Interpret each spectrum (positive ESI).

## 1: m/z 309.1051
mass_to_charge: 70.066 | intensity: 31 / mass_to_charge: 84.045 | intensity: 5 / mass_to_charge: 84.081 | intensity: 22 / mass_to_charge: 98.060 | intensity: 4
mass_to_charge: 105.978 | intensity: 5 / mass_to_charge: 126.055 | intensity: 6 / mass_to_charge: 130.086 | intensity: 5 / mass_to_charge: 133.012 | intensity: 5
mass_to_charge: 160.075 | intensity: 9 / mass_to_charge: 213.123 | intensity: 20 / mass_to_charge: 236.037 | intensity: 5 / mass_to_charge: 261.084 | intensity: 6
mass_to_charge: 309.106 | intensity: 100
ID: Fragments with one fitting formula: 130.086 C6H12NO2+, 126.055 C6H8NO2+, 98.060 C5H8NO+, 84.081 C5H10N+, 84.045 C4H6NO+, 70.066 C4H8N+. Formula: undetermined. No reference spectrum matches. Eluted at 26 s.

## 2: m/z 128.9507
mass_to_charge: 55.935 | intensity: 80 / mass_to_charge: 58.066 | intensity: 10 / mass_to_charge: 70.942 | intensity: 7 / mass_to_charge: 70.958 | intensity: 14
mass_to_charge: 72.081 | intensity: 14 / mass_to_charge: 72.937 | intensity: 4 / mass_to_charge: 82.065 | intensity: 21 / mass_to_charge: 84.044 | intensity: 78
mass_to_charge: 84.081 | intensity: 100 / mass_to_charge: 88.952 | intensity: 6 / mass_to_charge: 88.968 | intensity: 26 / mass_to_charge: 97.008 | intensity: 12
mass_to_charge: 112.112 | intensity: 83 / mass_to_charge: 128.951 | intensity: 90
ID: Formula: undetermined. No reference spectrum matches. Eluted at 27 s.

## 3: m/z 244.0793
mass_to_charge: 63.987 | intensity: 3 / mass_to_charge: 70.065 | intensity: 27 | ann: C4H8N+ / mass_to_charge: 84.081 | intensity: 21 | ann: C5H10N+ / mass_to_charge: 86.097 | intensity: 10 | ann: C5H12N+
mass_to_charge: 87.932 | intensity: 3 / mass_to_charge: 89.073 | intensity: 3 / mass_to_charge: 100.076 | intensity: 15 | ann: C5H10NO+ / mass_to_charge: 101.060 | intensity: 5 | ann: C5H9O2+
mass_to_charge: 121.002 | intensity: 3 / mass_to_charge: 129.103 | intensity: 6 / mass_to_charge: 130.087 | intensity: 6 | ann: C6H12NO2+ / mass_to_charge: 221.753 | intensity: 3
mass_to_charge: 226.069 | intensity: 12 | ann: C8H13NNaO5+ (H2O lost) / mass_to_charge: 244.079 | intensity: 100 | ann: C8H15NNaO6+ (precursor)
ID: Best ion formula, uncertain: C8H15NNaO6+. Estimated probability 0.66. Eluted at 27 s.

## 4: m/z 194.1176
mass_to_charge: 52.913 | intensity: 1 / mass_to_charge: 58.066 | intensity: 19 | ann: C3H8N+ / mass_to_charge: 70.065 | intensity: 1 / mass_to_charge: 84.081 | intensity: 2
mass_to_charge: 107.049 | intensity: 3 | ann: C7H7O+ (C4H9NO lost) / mass_to_charge: 124.077 | intensity: 1 / mass_to_charge: 135.044 | intensity: 59 | ann: C8H7O2+ (C3H9N lost) / mass_to_charge: 136.047 | intensity: 2
mass_to_charge: 153.055 | intensity: 1 / mass_to_charge: 166.050 | intensity: 2 / mass_to_charge: 166.072 | intensity: 12 / mass_to_charge: 166.085 | intensity: 2
mass_to_charge: 188.925 | intensity: 2 / mass_to_charge: 194.118 | intensity: 100 | ann: C11H16NO2+ (precursor)
ID: Tentatively (4-carboxyphenyl)methyl-trimethylazanium, C[N+](C)(C)Cc1ccc(C(=O)O)cc1 (C11H16NO2, [M]+). Estimated probability 0.56. Eluted at 28 s.
Structure candidates for C11H16NO2 [M]+, most likely first: (4-carboxyphenyl)methyl-trimethylazanium, C[N+](C)(C)Cc1ccc(C(=O)O)cc1, p=0.56; (3-carboxyphenyl)methyl-trimethylazanium, C[N+](C)(C)Cc1cccc(C(=O)O)c1, p=0.06; not listed, p=0.38

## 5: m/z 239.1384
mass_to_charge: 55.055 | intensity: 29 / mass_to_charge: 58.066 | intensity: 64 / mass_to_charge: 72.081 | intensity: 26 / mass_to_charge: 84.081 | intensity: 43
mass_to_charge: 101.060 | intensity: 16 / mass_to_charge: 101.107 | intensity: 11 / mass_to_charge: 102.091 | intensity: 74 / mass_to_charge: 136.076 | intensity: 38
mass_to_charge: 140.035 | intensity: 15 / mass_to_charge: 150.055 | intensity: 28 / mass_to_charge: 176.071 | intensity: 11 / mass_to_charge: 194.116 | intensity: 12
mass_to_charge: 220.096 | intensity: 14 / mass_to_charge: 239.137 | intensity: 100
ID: Neutral losses: CH3NO to 194.116. Candidate ion formulas, none certain: C12H19N2O3+ 0.83. Top candidate: [M+H]+ of C12H18N2O3. If C12H19N2O3+: fragments: 176.071 C10H10NO2+, 150.055 C8H8NO2+, 140.035 C6H6NO3+, 136.076 C8H10NO+, 102.091 C5H12NO+, 101.107 C5H13N2+, 101.060 C5H9O2+, 84.081 C5H10N+, 72.081 C4H10N+, 58.066 C3H8N+, 55.055 C4H7+. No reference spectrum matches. Eluted at 28 s.

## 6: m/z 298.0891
mass_to_charge: 70.065 | intensity: 8 | ann: C4H8N+ / mass_to_charge: 72.081 | intensity: 9 | ann: C4H10N+ / mass_to_charge: 84.081 | intensity: 12 | ann: C5H10N+ / mass_to_charge: 163.086 | intensity: 8
mass_to_charge: 191.114 | intensity: 7 / mass_to_charge: 192.102 | intensity: 15 / mass_to_charge: 208.060 | intensity: 25 | ann: C10H10NO4+ (CH7NaO3 lost) / mass_to_charge: 226.069 | intensity: 32 | ann: C8H13NNaO5+ (C3H4O2 lost)
mass_to_charge: 298.089 | intensity: 100 | ann: C11H17NNaO7+ (precursor)
ID: Best ion formula, uncertain: C11H17NNaO7+. Estimated probability 0.63. Eluted at 29 s.
Structure candidates for C11H17NO7 [M+Na]+, most likely first: CC(O)=NC1C2OCC(O2)C(O)C1OC(C)C(=O)O, p=0.44; CC(=O)NC1C2COC(O2)C(O)C1OC(C)C(=O)O, p=0.03; C=CC(=O)N(C(C)=O)C1C(O)OC(CO)C(O)C1O, p=0.03; not listed, p=0.50

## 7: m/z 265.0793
mass_to_charge: 51.073 | intensity: 4 / mass_to_charge: 55.055 | intensity: 4 | ann: C4H7+ / mass_to_charge: 67.993 | intensity: 4 / mass_to_charge: 68.939 | intensity: 4
mass_to_charge: 84.081 | intensity: 7 | ann: C5H10N+ / mass_to_charge: 114.066 | intensity: 5 / mass_to_charge: 120.081 | intensity: 8 | ann: C8H10N+ / mass_to_charge: 139.036 | intensity: 6 | ann: C5H8NaO3+
mass_to_charge: 149.032 | intensity: 93 | ann: C5H6N2NaO2+ / mass_to_charge: 150.077 | intensity: 25 / mass_to_charge: 165.103 | intensity: 6 / mass_to_charge: 176.016 | intensity: 7
mass_to_charge: 238.015 | intensity: 8 / mass_to_charge: 265.079 | intensity: 100 | ann: C10H14N2NaO5+ (precursor)
ID: Likely Thymidine, Cc1cn(C2CC(O)C(CO)O2)c(=O)[nH]c1=O (C10H14N2O5, [M+Na]+). Class: Pyrimidine nucleosides. Estimated probability 0.79. Eluted at 29 s.
Structure candidates for C10H14N2O5 [M+Na]+, most likely first: Thymidine, Cc1cn(C2CC(O)C(CO)O2)c(=O)[nH]c1=O, p=0.79; not listed, p=0.21

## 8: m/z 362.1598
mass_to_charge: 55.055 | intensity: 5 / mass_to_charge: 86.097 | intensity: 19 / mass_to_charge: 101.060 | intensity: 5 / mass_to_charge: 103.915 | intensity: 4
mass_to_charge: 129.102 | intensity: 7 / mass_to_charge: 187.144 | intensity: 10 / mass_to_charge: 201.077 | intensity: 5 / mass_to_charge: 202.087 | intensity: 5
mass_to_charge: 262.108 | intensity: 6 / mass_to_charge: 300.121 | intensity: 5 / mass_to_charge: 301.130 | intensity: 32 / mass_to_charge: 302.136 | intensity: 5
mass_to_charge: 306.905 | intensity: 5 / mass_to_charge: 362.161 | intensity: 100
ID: Fragments with one fitting formula: 129.102 C6H13N2O+, 101.060 C5H9O2+, 86.097 C5H12N+. Formula: undetermined. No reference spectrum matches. Eluted at 30 s.

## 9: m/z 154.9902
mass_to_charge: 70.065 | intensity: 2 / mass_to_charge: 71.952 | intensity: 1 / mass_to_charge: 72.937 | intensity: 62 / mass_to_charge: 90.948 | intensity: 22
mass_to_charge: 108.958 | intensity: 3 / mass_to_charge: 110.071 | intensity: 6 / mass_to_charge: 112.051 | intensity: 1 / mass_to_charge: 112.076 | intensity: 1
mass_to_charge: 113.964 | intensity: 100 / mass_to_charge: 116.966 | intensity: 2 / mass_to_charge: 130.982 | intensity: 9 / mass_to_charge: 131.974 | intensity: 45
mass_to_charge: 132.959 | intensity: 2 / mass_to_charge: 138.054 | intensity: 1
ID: Likely inorganic or metal-containing ion. Estimated probability 0.80. Eluted at 30 s.

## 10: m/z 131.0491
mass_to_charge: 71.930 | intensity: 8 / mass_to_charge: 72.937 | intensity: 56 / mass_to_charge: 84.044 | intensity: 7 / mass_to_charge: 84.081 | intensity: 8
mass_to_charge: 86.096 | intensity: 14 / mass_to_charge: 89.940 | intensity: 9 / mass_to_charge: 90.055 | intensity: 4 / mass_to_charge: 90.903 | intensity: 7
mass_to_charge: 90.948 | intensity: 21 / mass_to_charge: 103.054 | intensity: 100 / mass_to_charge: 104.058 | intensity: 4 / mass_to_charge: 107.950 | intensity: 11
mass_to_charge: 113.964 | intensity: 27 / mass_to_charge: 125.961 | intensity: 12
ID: Neutral losses: CO to 103.054. Fragments with one fitting formula: 103.054 C8H7+, 84.081 C5H10N+. Formula: undetermined. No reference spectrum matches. Eluted at 31 s.

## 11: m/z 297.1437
mass_to_charge: 84.081 | intensity: 5 | ann: C5H10N+ / mass_to_charge: 120.081 | intensity: 3 | ann: C8H10N+ / mass_to_charge: 126.055 | intensity: 3 | ann: C6H8NO2+ / mass_to_charge: 192.102 | intensity: 60 | ann: C11H14NO2+
mass_to_charge: 193.104 | intensity: 3 / mass_to_charge: 194.118 | intensity: 4 | ann: C11H16NO2+ / mass_to_charge: 210.112 | intensity: 15 | ann: C11H16NO3+ (C3H5NO2 lost) / mass_to_charge: 211.145 | intensity: 3 | ann: C11H19N2O2+ (C3H2O3 lost)
mass_to_charge: 226.068 | intensity: 3 / mass_to_charge: 232.929 | intensity: 2 / mass_to_charge: 234.022 | intensity: 2 / mass_to_charge: 234.114 | intensity: 2
mass_to_charge: 255.134 | intensity: 12 | ann: C12H19N2O4+ (C2H2O lost) / mass_to_charge: 297.144 | intensity: 100 | ann: C14H21N2O5+ (precursor)
ID: Ion C14H21N2O5+, likely [M+H]+ of C14H20N2O5; structure open. Class: Carboxylic acids and derivatives. Estimated probability 0.85. Eluted at 31 s.
Structure candidates for C14H20N2O5 [M+H]+, most likely first: CC(=O)NC(CCCCn1cc(O)c(=O)cc1C)C(=O)O (in silico), p=0.10; CC(=O)NC(CCCCn1ccc(=O)c(O)c1C)C(=O)O (in silico), p=0.05; CC(=O)NC(CCCCNCC(=O)c1ccco1)C(=O)O (in silico), p=0.03; not listed, p=0.82

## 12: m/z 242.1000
mass_to_charge: 83.060 | intensity: 9 / mass_to_charge: 84.044 | intensity: 1 | ann: C4H6NO+ / mass_to_charge: 84.081 | intensity: 1 | ann: C5H10N+ / mass_to_charge: 86.096 | intensity: 5 | ann: C5H12N+
mass_to_charge: 112.037 | intensity: 9 | ann: C3H7NNaO2+ / mass_to_charge: 129.067 | intensity: 1 / mass_to_charge: 129.102 | intensity: 1 / mass_to_charge: 141.102 | intensity: 1
mass_to_charge: 153.052 | intensity: 10 | ann: C6H10NaO3+ (C3H7NO2 lost) / mass_to_charge: 166.986 | intensity: 1 / mass_to_charge: 196.144 | intensity: 2 / mass_to_charge: 197.128 | intensity: 1
mass_to_charge: 224.090 | intensity: 11 | ann: C9H15NNaO4+ (H2O lost) / mass_to_charge: 242.100 | intensity: 100 | ann: C9H17NNaO5+ (precursor)
ID: Likely pantothenic acid, CC(C)(CO)C(O)C(=O)NCCC(=O)O (C9H17NO5, [M+Na]+). Class: Organooxygen compounds. Estimated probability 0.88. Eluted at 32 s.
Structure candidates for C9H17NO5 [M+Na]+, most likely first: pantothenic acid, CC(C)(CO)C(O)C(=O)NCCC(=O)O, p=0.88; not listed, p=0.12

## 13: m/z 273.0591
mass_to_charge: 70.065 | intensity: 8 | ann: C4H8N+ / mass_to_charge: 84.081 | intensity: 6 / mass_to_charge: 86.097 | intensity: 4 / mass_to_charge: 159.028 | intensity: 100 | ann: C5H4N4NaO+
mass_to_charge: 175.118 | intensity: 6 / mass_to_charge: 209.094 | intensity: 5 / mass_to_charge: 273.060 | intensity: 31 | ann: C10H10N4NaO4+ (precursor)
ID: Ion C10H10N4NaO4+, likely [M+Na]+ of C10H10N4O4; structure open. Estimated probability 0.81. Eluted at 32 s.
Structure candidates for C10H10N4O4 [M+Na]+, most likely first: O=c1[nH]cnc2c1ncn2C1OC(CO)C2OC21, p=0.09; O=c1[nH]cnc2c1ncn2C1OC(CO)=CC1O, p=0.03; not listed, p=0.88

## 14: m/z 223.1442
mass_to_charge: 55.055 | intensity: 21 | ann: C4H7+ / mass_to_charge: 56.965 | intensity: 4 / mass_to_charge: 83.049 | intensity: 8 | ann: C5H7O+ / mass_to_charge: 84.081 | intensity: 4 | ann: C5H10N+
mass_to_charge: 101.060 | intensity: 44 | ann: C5H9O2+ / mass_to_charge: 123.092 | intensity: 66 | ann: C7H11N2+ / mass_to_charge: 137.107 | intensity: 4 | ann: C8H13N2+ (C4H6O2 lost) / mass_to_charge: 176.980 | intensity: 5
mass_to_charge: 184.094 | intensity: 3 / mass_to_charge: 223.144 | intensity: 100 | ann: C12H19N2O2+ (precursor)
ID: Best ion formula, uncertain: C12H19N2O2+. Estimated probability 0.84. Eluted at 32 s.

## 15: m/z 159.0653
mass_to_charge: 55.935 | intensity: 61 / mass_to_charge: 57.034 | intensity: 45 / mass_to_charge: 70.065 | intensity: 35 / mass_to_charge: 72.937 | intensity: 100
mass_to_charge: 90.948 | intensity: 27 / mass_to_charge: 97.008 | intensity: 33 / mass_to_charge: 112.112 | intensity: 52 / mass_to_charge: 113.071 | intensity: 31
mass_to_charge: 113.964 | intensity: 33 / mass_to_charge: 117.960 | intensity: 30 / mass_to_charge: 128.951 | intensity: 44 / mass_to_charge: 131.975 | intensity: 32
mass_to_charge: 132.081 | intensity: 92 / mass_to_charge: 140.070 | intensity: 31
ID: Fragments with one fitting formula: 113.071 C5H9N2O+, 57.034 C3H5O+. Formula: undetermined. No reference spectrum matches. Eluted at 33 s.

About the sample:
Organism: Rattus norvegicus
Instrument: Q Exactive
Method: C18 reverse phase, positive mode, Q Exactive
Material: cecum
Extract: 50% MeOH
Setting: site MI
Project: CMI - SEED - Cecum Metabolomics
